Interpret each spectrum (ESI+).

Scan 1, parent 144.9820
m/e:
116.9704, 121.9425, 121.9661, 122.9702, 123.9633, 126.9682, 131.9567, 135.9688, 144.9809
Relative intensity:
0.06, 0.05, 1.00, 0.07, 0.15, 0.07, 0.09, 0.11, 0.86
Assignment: Reads as inorganic or metal-containing ion. RT = 765 s

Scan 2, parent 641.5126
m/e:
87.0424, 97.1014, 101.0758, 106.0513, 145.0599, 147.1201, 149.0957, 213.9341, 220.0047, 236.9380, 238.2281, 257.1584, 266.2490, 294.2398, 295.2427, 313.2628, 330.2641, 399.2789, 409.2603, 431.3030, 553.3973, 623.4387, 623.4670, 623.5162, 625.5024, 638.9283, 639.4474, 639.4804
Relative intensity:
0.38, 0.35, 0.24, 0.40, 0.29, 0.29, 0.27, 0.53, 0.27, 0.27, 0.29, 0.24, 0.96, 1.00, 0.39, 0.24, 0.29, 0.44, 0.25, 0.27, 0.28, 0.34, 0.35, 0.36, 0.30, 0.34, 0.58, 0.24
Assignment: Low-mass fragments fit 149.0957 C10H13O+, 145.0599 C5H9N2O3+, 97.1014 C7H13+. No formula scored well. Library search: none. RT = 764 s

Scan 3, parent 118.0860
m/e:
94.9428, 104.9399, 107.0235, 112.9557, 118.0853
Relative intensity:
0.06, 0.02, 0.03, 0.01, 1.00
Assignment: Composition C5H12NO2+; not identified further. RT = 757 s

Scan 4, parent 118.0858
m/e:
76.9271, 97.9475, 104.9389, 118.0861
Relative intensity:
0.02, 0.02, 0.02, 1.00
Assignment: Best ion formula, uncertain: C5H12NO2+. RT = 754 s

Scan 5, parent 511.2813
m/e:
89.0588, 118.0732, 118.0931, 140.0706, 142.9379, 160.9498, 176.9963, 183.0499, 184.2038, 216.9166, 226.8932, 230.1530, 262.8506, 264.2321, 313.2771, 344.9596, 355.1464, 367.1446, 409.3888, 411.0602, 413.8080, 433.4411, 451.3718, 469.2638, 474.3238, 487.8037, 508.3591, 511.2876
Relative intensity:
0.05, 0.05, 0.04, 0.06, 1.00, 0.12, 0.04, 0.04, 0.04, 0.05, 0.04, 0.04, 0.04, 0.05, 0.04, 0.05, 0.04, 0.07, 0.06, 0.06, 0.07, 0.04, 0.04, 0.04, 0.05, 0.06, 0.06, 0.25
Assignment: Low-mass fragments fit 140.0706 C7H10NO2+, 89.0588 C4H9O2+. No formula scored well. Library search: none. RT = 759 s

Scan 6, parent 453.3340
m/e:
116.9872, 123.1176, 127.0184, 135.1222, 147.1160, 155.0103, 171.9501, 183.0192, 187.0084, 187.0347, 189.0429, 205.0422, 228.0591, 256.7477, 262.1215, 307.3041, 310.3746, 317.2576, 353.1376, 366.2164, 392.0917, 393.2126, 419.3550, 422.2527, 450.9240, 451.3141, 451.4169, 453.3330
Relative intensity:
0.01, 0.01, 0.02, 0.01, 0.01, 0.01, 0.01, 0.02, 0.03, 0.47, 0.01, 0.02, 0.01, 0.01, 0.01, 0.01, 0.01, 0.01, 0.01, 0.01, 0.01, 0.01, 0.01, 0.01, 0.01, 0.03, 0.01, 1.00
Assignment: Best ion formula, uncertain: C30H45O3+. A better scan would help confirm this. RT = 761 s

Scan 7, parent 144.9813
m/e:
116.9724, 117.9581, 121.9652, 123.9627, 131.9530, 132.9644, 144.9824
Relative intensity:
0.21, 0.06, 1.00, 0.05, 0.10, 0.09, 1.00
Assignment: Reads as inorganic or metal-containing ion. A better scan would help confirm this. RT = 765 s

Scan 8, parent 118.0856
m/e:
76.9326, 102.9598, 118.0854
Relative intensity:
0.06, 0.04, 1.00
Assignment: Best ion formula, uncertain: C5H12NO2+. A better scan would help confirm this. RT = 755 s

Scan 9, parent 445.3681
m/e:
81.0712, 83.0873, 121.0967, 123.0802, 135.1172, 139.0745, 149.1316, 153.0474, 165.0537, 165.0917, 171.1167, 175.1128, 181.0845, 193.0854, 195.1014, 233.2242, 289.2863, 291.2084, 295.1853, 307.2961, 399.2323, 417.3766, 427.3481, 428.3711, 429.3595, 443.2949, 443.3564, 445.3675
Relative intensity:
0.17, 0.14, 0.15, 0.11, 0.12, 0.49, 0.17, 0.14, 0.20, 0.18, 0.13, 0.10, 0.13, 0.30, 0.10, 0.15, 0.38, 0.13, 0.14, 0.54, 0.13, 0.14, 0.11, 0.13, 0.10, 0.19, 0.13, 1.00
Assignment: Composition C29H49O3+; not identified further. A better scan would help confirm this. RT = 762 s

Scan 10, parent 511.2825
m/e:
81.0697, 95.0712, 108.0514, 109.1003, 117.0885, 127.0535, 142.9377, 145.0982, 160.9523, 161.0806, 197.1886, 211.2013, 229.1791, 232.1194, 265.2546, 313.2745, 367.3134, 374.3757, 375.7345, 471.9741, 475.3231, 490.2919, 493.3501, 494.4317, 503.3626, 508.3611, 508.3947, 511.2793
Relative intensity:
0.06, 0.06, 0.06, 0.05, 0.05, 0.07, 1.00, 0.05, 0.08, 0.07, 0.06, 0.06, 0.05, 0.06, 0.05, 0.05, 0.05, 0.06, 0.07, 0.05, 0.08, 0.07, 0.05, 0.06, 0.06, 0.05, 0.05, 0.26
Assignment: Low-mass fragments fit 127.0535 C10H7+, 109.1003 C8H13+, 81.0697 C6H9+. No formula scored well. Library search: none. RT = 760 s

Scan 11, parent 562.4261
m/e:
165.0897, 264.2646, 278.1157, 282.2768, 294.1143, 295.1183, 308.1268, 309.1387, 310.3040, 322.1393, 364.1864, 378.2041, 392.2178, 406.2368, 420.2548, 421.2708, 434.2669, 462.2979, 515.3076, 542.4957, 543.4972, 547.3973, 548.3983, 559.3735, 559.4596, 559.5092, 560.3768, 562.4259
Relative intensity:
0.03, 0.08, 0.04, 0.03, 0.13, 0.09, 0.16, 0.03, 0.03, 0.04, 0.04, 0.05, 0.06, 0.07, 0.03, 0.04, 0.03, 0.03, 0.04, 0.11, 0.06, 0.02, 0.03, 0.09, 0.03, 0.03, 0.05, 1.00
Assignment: Best ion formula, uncertain: C37H56NO3+. RT = 755 s

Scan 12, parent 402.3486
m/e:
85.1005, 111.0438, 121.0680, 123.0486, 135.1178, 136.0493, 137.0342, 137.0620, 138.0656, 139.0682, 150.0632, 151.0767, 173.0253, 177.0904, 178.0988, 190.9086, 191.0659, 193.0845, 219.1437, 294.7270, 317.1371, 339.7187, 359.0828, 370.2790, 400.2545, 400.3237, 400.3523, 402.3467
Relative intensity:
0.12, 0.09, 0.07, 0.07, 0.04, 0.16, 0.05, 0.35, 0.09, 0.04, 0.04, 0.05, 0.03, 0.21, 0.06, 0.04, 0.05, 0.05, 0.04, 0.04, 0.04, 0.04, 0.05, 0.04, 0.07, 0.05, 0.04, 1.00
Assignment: Low-mass fragments fit 111.0438 C6H7O2+, 85.1005 C6H13+. No formula scored well. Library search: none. RT = 761 s

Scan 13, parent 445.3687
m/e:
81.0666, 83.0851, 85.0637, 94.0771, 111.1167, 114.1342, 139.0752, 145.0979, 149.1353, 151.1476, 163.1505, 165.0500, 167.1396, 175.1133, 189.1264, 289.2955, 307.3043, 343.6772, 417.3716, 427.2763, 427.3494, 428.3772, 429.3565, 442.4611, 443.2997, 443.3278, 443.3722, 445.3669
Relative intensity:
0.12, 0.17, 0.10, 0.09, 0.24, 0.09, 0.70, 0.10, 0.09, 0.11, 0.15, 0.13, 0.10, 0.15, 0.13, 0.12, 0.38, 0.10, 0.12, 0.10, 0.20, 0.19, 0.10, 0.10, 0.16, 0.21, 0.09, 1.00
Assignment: Composition C29H49O3+; not identified further. A better scan would help confirm this. RT = 761 s

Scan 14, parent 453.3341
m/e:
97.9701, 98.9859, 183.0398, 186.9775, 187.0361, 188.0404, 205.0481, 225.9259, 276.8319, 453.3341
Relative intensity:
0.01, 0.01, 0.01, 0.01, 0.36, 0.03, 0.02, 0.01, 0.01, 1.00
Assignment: Best ion formula, uncertain: C28H46NaO3+. RT = 764 s.
Assigned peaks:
  453.3341 C28H46NaO3+ (precursor)
  187.0361 C9H8NaO3+
Ranked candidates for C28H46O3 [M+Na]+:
  Cc1c(O)cc2c(c1C=O)OC(C)(CCCC(C)CCCC(C)CCCC(C)C)CC2, p=0.11
  Cc1cc(O)c(C=O)c2c1OC(C)(CCCC(C)CCCC(C)CCCC(C)C)CC2, p=0.10
  CC(=O)c1c(O)ccc2c1OC(C)(CCCC(C)CCCC(C)CCCC(C)C)CC2, p=0.06
  CC(=O)c1cc2c(cc1O)OC(C)(CCCC(C)CCCC(C)CCCC(C)C)CC2, p=0.04
  other, p=0.69

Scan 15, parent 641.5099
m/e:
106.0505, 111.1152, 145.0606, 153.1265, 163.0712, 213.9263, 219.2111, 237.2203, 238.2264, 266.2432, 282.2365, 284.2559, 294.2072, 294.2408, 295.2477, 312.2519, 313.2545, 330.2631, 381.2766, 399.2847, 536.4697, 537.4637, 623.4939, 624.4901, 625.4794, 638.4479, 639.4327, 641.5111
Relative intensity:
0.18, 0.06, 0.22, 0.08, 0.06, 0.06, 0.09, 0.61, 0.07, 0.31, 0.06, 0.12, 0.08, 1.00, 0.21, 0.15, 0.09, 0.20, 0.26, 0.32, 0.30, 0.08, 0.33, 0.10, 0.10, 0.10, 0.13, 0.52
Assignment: C36H69N2O7+; most likely C36H68N2O7 as [M+H]+. No structure assigned. A better scan would help confirm this. RT = 762 s.
Assigned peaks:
  641.5111 C36H69N2O7+ (precursor)
  399.2847 C21H39N2O5+
  330.2631 C18H36NO4+
  312.2519 C18H34NO3+
  294.2408 C18H32NO2+
  237.2203 C16H29O+
  163.0712 C5H11N2O4+
  153.1265 C10H17O+
  145.0606 C5H9N2O3+
Ranked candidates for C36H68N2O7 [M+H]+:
  NAGlySer 15:0/16:0, CCCCCCCCCCCCCCC(=O)OC(CCCCCCCC)CCCCCCC(=O)NCC(=O)NC(CO)C(=O)O, p=0.29
  CC(C)CCCCCCCCCCCC(=O)OC(CCCCCCCCCCC(C)C)CC(=O)NCC(=O)NC(CO)C(=O)O, p=0.10
  Topostin D (D640), CCCCCCCCCCCCCC(CC(=O)NCC(=O)NC(CO)C(=O)O)OC(=O)CCCCCCCCCCCC(C)C, p=0.09
  CCCCCCCCCCCCCC(=O)OC(CCCCCCCC)CCCCCCCC(=O)NCC(=O)NC(CO)C(=O)O, p=0.03
  other, p=0.49

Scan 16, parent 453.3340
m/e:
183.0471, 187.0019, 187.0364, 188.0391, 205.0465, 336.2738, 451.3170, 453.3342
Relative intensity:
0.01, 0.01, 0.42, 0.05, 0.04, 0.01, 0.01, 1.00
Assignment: Best ion formula, uncertain: C28H46NaO3+. RT = 763 s.
Assigned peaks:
  453.3342 C28H46NaO3+ (precursor)
  187.0364 C9H8NaO3+
Ranked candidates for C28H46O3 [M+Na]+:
  Cc1c(O)cc2c(c1C=O)OC(C)(CCCC(C)CCCC(C)CCCC(C)C)CC2, p=0.11
  Cc1cc(O)c(C=O)c2c1OC(C)(CCCC(C)CCCC(C)CCCC(C)C)CC2, p=0.10
  CC(=O)c1c(O)ccc2c1OC(C)(CCCC(C)CCCC(C)CCCC(C)C)CC2, p=0.06
  CC(=O)c1cc2c(cc1O)OC(C)(CCCC(C)CCCC(C)CCCC(C)C)CC2, p=0.04
  other, p=0.69

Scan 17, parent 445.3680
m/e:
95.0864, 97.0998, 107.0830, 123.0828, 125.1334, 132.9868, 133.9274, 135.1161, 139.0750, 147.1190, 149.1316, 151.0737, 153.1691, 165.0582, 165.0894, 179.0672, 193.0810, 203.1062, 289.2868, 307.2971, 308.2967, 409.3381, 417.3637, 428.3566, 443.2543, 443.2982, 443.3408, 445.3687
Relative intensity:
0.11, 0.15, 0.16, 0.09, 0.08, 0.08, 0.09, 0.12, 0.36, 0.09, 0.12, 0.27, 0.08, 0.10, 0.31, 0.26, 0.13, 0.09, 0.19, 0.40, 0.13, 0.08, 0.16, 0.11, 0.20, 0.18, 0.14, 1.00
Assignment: Low-mass fragments fit 149.1316 C11H17+, 139.0750 C8H11O2+, 135.1161 C10H15+. No formula scored well. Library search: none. RT = 763 s

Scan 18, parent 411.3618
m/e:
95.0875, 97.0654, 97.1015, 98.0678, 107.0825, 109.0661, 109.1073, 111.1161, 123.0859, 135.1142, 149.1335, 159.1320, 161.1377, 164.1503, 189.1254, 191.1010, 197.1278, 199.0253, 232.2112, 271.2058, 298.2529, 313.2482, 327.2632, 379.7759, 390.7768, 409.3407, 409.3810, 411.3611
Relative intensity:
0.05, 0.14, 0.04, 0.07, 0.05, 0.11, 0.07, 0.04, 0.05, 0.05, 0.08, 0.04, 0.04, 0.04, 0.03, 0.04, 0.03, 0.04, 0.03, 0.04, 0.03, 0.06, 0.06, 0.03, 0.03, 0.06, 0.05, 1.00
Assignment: Best ion formula, uncertain: C29H47O+. A better scan would help confirm this. RT = 772 s

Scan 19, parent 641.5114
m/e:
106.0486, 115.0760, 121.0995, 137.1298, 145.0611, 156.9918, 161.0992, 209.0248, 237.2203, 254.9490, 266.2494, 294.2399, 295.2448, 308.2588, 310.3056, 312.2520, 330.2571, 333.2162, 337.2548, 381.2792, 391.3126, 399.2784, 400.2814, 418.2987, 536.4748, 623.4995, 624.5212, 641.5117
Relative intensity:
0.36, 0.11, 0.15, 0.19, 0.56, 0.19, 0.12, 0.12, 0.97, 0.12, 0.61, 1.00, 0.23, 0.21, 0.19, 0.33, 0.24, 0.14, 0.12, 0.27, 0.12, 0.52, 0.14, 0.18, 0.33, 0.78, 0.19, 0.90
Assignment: Losses from the precursor: H2O to 623.4995. No formula scored well. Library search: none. RT = 763 s

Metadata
Organism or sample type: Mus musculus
Acquired on: maXis
Sample: material: feces; treatment: saline control
Dataset: CalTech murine model autism study
Keywords: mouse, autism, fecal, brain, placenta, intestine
